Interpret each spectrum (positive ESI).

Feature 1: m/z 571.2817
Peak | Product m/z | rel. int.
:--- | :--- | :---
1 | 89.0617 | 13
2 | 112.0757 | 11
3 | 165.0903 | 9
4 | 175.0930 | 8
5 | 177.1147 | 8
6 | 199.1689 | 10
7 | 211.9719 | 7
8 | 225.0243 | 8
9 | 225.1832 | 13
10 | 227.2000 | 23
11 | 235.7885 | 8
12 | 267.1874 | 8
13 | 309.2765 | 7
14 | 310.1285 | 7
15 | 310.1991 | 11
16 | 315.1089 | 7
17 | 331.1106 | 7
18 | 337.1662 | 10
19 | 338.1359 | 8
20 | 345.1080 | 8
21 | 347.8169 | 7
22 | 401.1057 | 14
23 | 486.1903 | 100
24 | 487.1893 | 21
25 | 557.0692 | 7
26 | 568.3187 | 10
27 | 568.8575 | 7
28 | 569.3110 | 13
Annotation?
Likely formula C34H38N2O6 ([M+H]+, ion C34H39N2O6+). Likely class: Benzodioxoles. A better scan would help confirm this. tR 6.0 min.
Ranked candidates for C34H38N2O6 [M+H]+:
  O=C(C1C=CC(c2ccc3c(c2)OCO3)C(C=Cc2ccc3c(c2)OCO3)C1C(=O)N1CCCCC1)N1CCCCC1: 0.23
  O=C(C1C=CC(c2ccc3c(c2)OCO3)C(C(=O)N2CCCCC2)C1C=Cc1ccc2c(c1)OCO2)N1CCCCC1: 0.10
  Pipercyclobutanamide A(rel), O=C(C=CC1C(C=Cc2ccc3c(c2)OCO3)C(C(=O)N2CCCCC2)C1c1ccc2c(c1)OCO2)N1CCCCC1: 0.04
  O=C(C=CC1C(c2ccc3c(c2)OCO3)C=CC(C(=O)N2CCCCC2)C1c1ccc2c(c1)OCO2)N1CCCCC1: 0.04
  something else: 0.59
Peaks:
  m/z 486.1903 C29H28NO6+ (loss of C5H11N)
  m/z 345.1080 C17H17N2O6+
  m/z 310.1991 C17H28NO4+
  m/z 310.1285 C15H20NO6+
  m/z 227.2000 C14H27O2+
  m/z 225.1832 C14H25O2+
  m/z 199.1689 C12H23O2+
  m/z 165.0903 C10H13O2+
  m/z 112.0757 C6H10NO+

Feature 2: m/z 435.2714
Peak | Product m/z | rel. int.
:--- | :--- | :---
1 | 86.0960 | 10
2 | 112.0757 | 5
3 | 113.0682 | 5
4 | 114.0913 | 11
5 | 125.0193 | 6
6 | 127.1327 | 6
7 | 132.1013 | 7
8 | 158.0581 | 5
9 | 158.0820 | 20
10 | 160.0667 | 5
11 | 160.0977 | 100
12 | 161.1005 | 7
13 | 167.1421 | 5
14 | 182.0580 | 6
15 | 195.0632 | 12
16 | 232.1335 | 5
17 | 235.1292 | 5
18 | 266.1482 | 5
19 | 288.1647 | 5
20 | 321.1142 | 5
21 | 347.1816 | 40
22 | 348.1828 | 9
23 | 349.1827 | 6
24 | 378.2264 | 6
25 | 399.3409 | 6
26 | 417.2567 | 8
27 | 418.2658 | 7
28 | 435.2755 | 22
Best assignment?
Low-mass fragments fit 158.0820 C7H12NO3+, 86.0960 C5H12N+. tR 6.1 min.

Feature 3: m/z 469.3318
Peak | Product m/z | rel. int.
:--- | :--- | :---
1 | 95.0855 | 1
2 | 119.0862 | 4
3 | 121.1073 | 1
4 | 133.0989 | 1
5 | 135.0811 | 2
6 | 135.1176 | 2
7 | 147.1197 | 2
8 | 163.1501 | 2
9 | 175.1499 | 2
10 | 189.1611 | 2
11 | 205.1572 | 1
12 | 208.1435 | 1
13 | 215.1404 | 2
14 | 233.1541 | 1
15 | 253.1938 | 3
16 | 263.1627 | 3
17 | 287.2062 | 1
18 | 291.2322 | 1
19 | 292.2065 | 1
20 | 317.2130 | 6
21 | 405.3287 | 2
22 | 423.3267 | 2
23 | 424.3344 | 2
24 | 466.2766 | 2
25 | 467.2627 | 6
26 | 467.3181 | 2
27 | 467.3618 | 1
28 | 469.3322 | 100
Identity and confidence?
Ion formula C30H45O4+; adduct and structure open. tR 6.4 min.

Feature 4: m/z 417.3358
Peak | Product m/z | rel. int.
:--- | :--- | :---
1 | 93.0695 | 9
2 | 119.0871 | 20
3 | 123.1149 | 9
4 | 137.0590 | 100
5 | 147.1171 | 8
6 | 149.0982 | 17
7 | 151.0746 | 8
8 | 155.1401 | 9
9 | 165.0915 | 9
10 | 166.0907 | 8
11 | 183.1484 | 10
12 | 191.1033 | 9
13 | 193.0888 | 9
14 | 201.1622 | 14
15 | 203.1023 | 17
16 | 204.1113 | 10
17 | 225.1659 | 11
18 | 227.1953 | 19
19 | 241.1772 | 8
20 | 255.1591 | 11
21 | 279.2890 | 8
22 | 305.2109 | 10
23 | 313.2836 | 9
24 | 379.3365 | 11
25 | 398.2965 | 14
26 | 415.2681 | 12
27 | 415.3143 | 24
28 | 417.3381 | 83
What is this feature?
Best ion formula, uncertain: C27H45O3+. tR 6.5 min.

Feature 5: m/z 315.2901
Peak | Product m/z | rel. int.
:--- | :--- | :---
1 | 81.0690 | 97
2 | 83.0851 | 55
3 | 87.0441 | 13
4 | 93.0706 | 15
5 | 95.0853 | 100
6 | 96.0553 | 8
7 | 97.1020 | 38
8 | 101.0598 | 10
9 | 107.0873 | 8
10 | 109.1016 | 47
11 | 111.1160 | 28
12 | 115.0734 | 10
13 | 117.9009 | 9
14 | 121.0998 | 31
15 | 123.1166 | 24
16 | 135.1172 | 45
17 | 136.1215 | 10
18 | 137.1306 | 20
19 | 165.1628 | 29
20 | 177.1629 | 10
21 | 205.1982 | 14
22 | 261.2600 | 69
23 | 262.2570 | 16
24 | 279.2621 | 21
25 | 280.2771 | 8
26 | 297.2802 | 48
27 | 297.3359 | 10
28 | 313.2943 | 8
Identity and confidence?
Likely formula C19H38O3 ([M+H]+, ion C19H39O3+). tR 6.5 min.
Peaks:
  m/z 297.2802 C19H37O2+ (loss of H2O)
  m/z 165.1628 C12H21+
  m/z 135.1172 C10H15+
  m/z 123.1166 C9H15+
  m/z 111.1160 C8H15+
  m/z 109.1016 C8H13+
  m/z 101.0598 C5H9O2+
  m/z 97.1020 C7H13+
  m/z 95.0853 C7H11+
  m/z 93.0706 C7H9+
  m/z 87.0441 C4H7O2+
  m/z 83.0851 C6H11+
  m/z 81.0690 C6H9+

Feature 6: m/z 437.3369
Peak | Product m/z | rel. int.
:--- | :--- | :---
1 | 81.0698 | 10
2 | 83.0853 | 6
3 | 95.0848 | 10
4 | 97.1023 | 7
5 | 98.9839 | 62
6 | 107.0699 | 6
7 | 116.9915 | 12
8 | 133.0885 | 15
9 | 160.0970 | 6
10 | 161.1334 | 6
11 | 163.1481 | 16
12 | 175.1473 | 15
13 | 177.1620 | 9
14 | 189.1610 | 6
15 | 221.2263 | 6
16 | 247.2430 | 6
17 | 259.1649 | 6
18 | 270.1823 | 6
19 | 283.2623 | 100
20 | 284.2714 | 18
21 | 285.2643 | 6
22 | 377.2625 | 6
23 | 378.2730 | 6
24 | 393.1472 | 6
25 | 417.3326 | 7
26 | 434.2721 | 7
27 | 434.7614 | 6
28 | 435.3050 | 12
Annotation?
Low-mass fragments fit 163.1481 C12H19+, 160.0970 C7H14NO3+, 107.0699 C4H11O3+, 95.0848 C7H11+, 83.0853 C6H11+, 81.0698 C6H9+. tR 7.4 min.

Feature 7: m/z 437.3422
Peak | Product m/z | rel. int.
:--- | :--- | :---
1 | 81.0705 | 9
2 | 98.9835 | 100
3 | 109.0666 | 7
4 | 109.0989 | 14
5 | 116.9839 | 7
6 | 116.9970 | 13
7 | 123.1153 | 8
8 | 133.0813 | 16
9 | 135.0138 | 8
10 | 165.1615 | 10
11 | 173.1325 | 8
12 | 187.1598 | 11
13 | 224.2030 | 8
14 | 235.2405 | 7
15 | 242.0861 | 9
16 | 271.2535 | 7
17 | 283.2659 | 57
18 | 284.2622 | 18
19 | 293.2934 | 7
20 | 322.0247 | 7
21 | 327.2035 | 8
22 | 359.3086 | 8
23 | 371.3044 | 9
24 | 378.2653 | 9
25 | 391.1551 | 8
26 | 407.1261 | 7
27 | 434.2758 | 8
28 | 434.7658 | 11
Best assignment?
Best ion formula, uncertain: C30H45O2+. A better scan would help confirm this. tR 7.4 min.

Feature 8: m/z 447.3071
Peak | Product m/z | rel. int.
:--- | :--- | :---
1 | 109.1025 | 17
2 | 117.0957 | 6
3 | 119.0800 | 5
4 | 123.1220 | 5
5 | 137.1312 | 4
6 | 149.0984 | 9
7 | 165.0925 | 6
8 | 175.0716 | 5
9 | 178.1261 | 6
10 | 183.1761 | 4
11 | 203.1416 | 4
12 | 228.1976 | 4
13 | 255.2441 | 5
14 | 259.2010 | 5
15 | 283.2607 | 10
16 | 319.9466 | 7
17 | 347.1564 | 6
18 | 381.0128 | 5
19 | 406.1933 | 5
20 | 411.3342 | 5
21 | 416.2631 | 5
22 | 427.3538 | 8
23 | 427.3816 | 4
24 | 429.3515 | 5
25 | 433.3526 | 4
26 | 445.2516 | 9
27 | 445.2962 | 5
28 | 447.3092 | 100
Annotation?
Best ion formula, uncertain: C27H43O5+. A better scan would help confirm this. tR 7.7 min.

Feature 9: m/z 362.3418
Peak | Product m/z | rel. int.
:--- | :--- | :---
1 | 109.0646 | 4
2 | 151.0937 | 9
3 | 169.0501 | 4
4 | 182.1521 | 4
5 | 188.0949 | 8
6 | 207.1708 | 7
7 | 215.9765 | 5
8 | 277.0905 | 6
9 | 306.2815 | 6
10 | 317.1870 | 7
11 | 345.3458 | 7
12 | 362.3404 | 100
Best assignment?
Best ion formula, uncertain: C24H44NO+. A better scan would help confirm this. tR 8.3 min.

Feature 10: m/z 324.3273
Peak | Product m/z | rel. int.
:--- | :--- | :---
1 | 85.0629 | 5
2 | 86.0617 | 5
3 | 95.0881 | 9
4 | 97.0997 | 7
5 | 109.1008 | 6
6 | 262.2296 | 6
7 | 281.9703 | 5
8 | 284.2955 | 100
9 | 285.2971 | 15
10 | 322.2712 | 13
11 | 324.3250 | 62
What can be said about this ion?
Best ion formula, uncertain: C21H42NO+. A better scan would help confirm this. tR 8.4 min.
Peaks:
  m/z 324.3250 precursor
  m/z 284.2955 C18H38NO+ (loss of C3H4)
  m/z 109.1008 C8H13+

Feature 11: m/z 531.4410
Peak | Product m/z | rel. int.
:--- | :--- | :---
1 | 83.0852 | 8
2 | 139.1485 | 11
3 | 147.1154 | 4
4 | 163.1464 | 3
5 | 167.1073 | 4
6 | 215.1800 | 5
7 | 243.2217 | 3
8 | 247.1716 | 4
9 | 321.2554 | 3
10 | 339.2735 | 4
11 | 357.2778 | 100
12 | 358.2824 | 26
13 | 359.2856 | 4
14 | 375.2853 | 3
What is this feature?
Low-mass fragments fit 139.1485 C10H19+, 83.0852 C6H11+. tR 8.6 min.

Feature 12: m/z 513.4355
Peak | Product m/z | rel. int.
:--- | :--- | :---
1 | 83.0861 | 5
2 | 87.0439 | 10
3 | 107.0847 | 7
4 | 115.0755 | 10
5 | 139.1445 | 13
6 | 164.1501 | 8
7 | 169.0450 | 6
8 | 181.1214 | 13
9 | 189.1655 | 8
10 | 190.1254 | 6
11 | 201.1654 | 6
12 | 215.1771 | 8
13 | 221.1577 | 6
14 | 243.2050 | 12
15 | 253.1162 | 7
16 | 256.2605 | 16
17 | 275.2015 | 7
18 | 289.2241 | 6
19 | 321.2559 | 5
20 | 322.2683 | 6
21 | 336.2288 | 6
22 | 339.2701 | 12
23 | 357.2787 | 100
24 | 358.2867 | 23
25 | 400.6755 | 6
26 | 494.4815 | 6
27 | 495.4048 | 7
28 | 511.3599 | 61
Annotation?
Low-mass fragments fit 115.0755 C6H11O2+, 107.0847 C8H11+, 87.0439 C4H7O2+, 83.0861 C6H11+. tR 8.6 min.

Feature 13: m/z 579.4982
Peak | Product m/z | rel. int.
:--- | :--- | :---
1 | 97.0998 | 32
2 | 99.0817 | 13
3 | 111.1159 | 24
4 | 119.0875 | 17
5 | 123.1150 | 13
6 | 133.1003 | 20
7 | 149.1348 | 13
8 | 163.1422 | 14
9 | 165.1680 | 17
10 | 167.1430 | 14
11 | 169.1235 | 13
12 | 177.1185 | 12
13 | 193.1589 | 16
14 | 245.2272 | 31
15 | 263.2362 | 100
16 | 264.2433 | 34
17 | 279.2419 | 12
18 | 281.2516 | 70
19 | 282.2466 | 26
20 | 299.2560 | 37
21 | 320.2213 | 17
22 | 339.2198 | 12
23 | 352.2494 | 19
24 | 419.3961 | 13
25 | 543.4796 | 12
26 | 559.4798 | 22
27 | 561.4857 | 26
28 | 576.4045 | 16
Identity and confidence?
Ion formula C36H67O5+; adduct and structure open. tR 8.9 min.

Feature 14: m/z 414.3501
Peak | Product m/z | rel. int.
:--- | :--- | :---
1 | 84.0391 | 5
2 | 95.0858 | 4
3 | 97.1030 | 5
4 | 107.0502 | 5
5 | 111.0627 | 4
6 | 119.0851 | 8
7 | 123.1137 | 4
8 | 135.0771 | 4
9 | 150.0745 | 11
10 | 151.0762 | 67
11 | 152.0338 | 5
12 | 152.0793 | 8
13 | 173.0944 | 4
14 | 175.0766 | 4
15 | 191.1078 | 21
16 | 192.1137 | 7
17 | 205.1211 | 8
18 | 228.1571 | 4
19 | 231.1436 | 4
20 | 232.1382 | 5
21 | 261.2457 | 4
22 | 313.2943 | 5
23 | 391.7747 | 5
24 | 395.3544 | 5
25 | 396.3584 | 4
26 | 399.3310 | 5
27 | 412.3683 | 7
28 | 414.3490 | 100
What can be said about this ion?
Low-mass fragments fit 151.0762 C9H11O2+, 119.0851 C9H11+, 95.0858 C7H11+. tR 9.0 min.

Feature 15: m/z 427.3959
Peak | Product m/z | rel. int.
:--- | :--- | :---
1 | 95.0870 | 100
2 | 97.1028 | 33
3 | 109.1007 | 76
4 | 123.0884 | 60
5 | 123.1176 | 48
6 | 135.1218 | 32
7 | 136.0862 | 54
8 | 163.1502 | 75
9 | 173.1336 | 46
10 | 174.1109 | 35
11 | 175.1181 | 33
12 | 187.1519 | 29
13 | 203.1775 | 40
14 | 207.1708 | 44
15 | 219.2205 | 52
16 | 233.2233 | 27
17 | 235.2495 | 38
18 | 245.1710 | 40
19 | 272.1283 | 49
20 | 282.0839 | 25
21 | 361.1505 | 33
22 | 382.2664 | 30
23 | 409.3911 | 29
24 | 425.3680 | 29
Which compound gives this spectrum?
Best ion formula, uncertain: C30H51O+. A better scan would help confirm this. tR 9.8 min.

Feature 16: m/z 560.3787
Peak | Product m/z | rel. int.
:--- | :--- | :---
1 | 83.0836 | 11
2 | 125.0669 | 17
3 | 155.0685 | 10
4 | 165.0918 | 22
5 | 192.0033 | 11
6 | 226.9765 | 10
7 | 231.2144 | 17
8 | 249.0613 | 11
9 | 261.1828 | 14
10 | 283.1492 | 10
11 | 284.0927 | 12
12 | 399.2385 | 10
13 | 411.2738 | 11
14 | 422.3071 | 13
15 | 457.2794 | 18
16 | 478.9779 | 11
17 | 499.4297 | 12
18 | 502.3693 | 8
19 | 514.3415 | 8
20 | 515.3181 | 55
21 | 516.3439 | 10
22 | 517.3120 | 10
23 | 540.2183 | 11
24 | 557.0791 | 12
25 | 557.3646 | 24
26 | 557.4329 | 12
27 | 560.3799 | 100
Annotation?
Neutral losses: C2H7N to 515.3181. Low-mass fragments fit 165.0918 C10H13O2+. tR 10.2 min.

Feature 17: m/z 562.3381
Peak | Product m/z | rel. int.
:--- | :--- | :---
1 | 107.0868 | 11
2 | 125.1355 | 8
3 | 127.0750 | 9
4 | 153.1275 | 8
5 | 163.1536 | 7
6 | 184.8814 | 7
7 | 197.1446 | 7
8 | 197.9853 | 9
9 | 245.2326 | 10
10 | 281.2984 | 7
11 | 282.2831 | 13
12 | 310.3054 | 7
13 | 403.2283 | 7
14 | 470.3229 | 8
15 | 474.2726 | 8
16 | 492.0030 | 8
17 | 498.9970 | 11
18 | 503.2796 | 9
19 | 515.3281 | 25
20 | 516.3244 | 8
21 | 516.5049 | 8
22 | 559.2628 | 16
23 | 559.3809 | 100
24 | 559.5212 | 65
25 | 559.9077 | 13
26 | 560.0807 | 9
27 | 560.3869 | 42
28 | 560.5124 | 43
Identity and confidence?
Low-mass fragments fit 153.1275 C10H17O+. tR 10.4 min.

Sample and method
Organism: Homo sapiens
Mass spectrometer: maXis
Study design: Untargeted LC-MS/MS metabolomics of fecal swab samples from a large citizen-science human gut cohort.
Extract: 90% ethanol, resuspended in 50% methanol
Material: feces
Clinical group: unhealthy (not otherwise specified)
Study: AmericanGut3K dataset
Repository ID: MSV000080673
